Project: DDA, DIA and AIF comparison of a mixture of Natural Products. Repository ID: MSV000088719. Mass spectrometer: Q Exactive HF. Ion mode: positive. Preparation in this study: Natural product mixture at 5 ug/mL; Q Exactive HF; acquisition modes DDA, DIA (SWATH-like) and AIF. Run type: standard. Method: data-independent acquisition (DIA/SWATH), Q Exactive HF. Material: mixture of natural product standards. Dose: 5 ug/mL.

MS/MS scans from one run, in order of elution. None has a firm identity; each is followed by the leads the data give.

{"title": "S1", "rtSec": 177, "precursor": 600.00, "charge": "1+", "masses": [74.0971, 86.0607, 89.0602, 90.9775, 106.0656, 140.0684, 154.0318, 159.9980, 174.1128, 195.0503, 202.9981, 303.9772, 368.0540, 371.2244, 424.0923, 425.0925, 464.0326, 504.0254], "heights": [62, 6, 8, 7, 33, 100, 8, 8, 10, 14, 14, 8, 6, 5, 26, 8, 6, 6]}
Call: Fragments with one fitting formula: 174.1128 C8H16NO3+, 106.0656 C7H8N+, 89.0602 C4H9O2+, 86.0607 C4H8NO+, 74.0971 C4H12N+. No formula scored well. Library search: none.

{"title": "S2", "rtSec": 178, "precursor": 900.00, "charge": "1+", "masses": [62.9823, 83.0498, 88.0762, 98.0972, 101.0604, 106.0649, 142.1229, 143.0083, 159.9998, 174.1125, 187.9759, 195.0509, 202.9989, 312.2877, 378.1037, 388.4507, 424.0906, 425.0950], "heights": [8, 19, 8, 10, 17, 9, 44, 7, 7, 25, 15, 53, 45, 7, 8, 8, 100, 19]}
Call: Fragments with one fitting formula: 174.1125 C8H16NO3+, 142.1229 C8H16NO+, 106.0649 C7H8N+, 101.0604 C5H9O2+, 88.0762 C4H10NO+, 83.0498 C5H7O+. No formula scored well. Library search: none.

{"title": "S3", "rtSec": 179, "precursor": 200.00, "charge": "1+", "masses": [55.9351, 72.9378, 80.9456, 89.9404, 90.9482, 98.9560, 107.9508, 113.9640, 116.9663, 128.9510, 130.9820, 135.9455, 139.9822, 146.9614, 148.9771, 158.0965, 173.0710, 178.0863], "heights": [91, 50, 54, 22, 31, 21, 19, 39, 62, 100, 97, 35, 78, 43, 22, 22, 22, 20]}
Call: Reads as inorganic or metal-containing ion. (p = 0.80)

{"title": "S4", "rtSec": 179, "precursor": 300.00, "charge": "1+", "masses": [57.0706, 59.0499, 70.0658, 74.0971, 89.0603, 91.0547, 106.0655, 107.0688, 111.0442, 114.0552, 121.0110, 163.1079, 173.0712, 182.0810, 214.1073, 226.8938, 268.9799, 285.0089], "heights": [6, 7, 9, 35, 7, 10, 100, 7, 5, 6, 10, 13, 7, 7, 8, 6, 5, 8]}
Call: Fragments with one fitting formula: 91.0547 C7H7+, 89.0603 C4H9O2+, 74.0971 C4H12N+. No formula scored well. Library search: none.

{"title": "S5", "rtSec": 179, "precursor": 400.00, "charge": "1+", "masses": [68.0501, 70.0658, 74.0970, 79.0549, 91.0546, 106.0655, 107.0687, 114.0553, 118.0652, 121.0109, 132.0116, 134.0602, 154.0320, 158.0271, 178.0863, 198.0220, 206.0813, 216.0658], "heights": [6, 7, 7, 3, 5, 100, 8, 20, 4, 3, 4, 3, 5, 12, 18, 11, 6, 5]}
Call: Fragments with one fitting formula: 114.0553 C5H8NO2+, 106.0655 C7H8N+, 74.0970 C4H12N+, 70.0658 C4H8N+, 68.0501 C4H6N+. No formula scored well. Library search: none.

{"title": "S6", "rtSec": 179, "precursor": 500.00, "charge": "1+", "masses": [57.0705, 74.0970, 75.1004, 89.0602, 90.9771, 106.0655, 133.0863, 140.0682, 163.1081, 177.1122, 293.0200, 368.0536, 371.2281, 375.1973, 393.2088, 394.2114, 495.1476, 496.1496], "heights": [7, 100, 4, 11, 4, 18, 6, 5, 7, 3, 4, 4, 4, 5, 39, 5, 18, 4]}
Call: Fragments with one fitting formula: 163.1081 C6H15N2O3+, 133.0863 C6H13O3+, 106.0655 C7H8N+, 89.0602 C4H9O2+, 74.0970 C4H12N+. No formula scored well. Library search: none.

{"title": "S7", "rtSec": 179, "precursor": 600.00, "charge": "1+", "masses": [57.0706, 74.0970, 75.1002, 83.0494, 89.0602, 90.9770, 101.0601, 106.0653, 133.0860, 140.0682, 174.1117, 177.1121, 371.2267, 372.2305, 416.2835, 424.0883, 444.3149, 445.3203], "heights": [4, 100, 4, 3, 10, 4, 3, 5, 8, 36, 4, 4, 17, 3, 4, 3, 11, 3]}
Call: Fragments with one fitting formula: 133.0860 C6H13O3+, 89.0602 C4H9O2+, 74.0970 C4H12N+. No formula scored well. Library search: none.

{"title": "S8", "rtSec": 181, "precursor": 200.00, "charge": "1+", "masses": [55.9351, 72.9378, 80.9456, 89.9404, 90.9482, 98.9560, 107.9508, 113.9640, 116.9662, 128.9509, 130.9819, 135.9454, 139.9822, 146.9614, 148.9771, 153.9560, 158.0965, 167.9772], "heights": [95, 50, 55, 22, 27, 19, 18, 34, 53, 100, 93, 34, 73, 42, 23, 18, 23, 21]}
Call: Reads as inorganic or metal-containing ion. (p = 0.80)
